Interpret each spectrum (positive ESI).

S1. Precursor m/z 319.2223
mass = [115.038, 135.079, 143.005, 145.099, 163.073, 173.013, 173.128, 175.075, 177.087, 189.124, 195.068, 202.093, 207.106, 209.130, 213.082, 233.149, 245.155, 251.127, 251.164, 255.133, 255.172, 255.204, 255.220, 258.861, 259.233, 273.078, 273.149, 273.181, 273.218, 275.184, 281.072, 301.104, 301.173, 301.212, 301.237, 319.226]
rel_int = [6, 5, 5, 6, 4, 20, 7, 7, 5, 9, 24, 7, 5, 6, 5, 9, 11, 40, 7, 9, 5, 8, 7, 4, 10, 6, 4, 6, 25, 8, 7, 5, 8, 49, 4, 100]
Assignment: Ion formula C20H31O3+; adduct and structure open. A better scan would help confirm this. Elutes at 19.8 min.

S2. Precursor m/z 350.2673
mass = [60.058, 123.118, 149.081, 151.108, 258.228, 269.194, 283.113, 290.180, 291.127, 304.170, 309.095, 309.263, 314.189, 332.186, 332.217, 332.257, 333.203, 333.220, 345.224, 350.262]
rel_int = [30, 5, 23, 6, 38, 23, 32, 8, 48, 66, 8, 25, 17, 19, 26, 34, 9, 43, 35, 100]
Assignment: Losses from the precursor: H2O to 332.257. Low-mass fragments fit 123.118 C9H15+. Formula: undetermined. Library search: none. Elutes at 19.8 min.

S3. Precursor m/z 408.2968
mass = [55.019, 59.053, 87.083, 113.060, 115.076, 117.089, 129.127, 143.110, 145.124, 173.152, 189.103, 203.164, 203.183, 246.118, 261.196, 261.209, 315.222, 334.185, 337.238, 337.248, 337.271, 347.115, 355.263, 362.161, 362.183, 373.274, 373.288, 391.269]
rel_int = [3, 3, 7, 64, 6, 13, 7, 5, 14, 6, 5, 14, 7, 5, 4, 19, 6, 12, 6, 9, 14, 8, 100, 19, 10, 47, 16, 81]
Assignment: Losses from the precursor: NH3 to 391.269. Formula candidates: C24H39N3NaO+, score 0.10. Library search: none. Elutes at 19.8 min.

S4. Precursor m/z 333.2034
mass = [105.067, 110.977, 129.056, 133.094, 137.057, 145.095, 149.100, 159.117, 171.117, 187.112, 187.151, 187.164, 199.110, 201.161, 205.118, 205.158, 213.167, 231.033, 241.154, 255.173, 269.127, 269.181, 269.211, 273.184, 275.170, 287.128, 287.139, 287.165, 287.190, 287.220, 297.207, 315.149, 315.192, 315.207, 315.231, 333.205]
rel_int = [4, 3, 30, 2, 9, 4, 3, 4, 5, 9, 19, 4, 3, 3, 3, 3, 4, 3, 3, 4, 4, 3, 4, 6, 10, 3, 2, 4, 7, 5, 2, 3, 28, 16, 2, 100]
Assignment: Tentative composition C18H30NaO4+. Another ion of the same compound would help confirm this. Elutes at 19.9 min.
Peak formulas, by exact mass: 129.056 C6H9O3+ | 137.057 C6H10NaO2+ | 159.117 C12H15+ | 199.110 C12H16NaO+ | 205.118 C11H18NaO2+ | 241.154 C15H22NaO+ loss of C3H8O3 | 273.184 C16H26NaO2+ loss of C2H4O2 | 287.165 C16H24NaO3+ loss of C2H6O | 315.192 C18H28NaO3+ loss of H2O | 333.205 C18H30NaO4+ (precursor)

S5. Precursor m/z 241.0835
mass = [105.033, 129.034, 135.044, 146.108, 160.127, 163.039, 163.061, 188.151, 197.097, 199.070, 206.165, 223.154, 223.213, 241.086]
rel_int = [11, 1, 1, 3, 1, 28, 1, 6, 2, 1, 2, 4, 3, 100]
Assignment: C15H13O3+; most likely C15H12O3 as [M+H]+. No structure assigned. Elutes at 19.9 min.
Peak formulas, by exact mass: 105.033 C7H5O+ | 135.044 C8H7O2+ | 163.039 C9H7O3+ loss of C6H6 | 197.097 C14H13O+ loss of CO2 | 241.086 C15H13O3+ (precursor)

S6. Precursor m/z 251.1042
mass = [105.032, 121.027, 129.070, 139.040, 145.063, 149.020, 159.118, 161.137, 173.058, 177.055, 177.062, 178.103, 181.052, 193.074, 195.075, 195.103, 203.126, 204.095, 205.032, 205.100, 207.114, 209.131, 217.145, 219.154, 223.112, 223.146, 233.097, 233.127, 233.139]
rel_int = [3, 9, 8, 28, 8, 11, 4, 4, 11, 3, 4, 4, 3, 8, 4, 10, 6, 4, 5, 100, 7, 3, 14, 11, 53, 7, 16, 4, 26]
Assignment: Tentative composition C17H15O2+. Elutes at 19.9 min.
Peak formulas, by exact mass: 121.027 C7H5O2+ | 129.070 C10H9+ | 173.058 C11H9O2+ loss of C6H6 | 205.100 C16H13+ loss of CH2O2 | 223.112 C16H15O+ loss of CO | 233.097 C17H13O+ loss of H2O

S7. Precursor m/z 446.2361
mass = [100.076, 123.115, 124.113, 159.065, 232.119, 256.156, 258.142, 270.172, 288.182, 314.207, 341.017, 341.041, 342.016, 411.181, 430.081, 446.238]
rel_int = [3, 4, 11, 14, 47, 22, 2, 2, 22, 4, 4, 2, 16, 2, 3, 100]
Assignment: Formula candidates: C21H36NO9+, score 0.38. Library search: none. Elutes at 20.1 min.

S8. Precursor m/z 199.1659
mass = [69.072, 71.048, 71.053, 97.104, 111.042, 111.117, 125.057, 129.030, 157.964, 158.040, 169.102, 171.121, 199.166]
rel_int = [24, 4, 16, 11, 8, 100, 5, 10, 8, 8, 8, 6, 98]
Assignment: Formula: undetermined. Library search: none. Elutes at 20.2 min.

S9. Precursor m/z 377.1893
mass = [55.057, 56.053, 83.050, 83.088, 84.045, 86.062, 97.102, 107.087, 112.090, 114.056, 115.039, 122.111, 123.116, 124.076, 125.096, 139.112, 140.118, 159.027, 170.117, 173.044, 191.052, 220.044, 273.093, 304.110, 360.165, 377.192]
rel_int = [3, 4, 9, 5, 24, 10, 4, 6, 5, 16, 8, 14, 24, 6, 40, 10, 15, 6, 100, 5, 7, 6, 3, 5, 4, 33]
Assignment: Low-mass fragments fit 114.056 C5H8NO2+, 107.087 C8H11+, 86.062 C4H8NO+, 84.045 C4H6NO+. Formula candidates: C16H29N2O8+, score 0.50; C20H29N2O3S+, score 0.33. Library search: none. Elutes at 20.2 min.

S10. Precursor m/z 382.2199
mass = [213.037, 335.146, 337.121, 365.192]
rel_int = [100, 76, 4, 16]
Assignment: Losses from the precursor: NH3 to 365.192. Formula candidates: C20H32NO6+, score 0.40. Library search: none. Elutes at 20.2 min.

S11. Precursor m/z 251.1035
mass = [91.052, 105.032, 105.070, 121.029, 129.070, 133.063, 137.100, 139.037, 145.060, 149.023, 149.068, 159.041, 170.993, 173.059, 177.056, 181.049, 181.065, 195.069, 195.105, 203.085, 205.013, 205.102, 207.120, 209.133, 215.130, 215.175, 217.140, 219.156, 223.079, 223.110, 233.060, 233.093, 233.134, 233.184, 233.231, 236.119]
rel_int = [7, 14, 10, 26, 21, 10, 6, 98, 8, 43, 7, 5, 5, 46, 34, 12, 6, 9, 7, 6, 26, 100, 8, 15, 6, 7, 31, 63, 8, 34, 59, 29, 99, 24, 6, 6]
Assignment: Tentative composition C17H15O2+. Elutes at 20.3 min.

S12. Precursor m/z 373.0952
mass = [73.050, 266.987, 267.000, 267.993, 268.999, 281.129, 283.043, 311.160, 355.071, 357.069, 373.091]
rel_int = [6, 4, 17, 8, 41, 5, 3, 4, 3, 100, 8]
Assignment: Formula candidates: C17H17N4O4S+, score 0.11. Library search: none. Elutes at 20.3 min.

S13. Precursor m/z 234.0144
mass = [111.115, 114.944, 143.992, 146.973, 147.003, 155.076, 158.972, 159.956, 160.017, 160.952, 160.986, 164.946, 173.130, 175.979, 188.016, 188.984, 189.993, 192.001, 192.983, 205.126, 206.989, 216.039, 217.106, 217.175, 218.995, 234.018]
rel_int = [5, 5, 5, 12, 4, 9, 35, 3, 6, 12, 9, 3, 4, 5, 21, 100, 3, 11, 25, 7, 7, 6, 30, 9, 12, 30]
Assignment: Likely inorganic or metal-containing ion. Elutes at 20.3 min.

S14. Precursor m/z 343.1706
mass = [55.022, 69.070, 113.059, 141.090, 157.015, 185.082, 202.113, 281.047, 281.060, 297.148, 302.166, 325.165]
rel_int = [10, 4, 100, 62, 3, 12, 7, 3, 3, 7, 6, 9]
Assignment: Tentative composition C17H27O7+. Another ion of the same compound would help confirm this. Elutes at 20.3 min.
Peak formulas, by exact mass: 69.070 C5H9+ | 113.059 C6H9O2+ | 141.090 C8H13O2+ | 185.082 C9H13O4+ | 325.165 C17H25O6+ loss of H2O

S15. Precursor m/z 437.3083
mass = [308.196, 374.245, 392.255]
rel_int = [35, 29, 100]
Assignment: Tentative composition C23H41N4O4+. Elutes at 20.3 min.
Peak formulas, by exact mass: 308.196 C16H26N3O3+ | 374.245 C21H32N3O3+ loss of C2H9NO | 392.255 C21H34N3O4+ loss of C2H7N

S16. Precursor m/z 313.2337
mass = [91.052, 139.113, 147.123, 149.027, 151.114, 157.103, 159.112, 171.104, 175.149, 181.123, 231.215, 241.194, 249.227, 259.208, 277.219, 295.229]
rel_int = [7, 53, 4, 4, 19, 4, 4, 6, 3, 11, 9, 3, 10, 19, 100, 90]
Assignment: Tentative composition C18H33O4+. A better scan would help confirm this. Elutes at 20.4 min.
Peak formulas, by exact mass: 139.113 C9H15O+ | 151.114 C10H15O+ | 181.123 C11H17O2+ | 259.208 C18H27O+ loss of 3 H2O | 277.219 C18H29O2+ loss of 2 H2O | 295.229 C18H31O3+ loss of H2O

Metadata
Source: Aspergillus sydowii
Instrument: TripleTOF 5600
Material: culture supernatant
Strain: EXF-12860
Method: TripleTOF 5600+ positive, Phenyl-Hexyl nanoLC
Treatment: 1 M NaCl (optimal)
Time: 4 days
Project: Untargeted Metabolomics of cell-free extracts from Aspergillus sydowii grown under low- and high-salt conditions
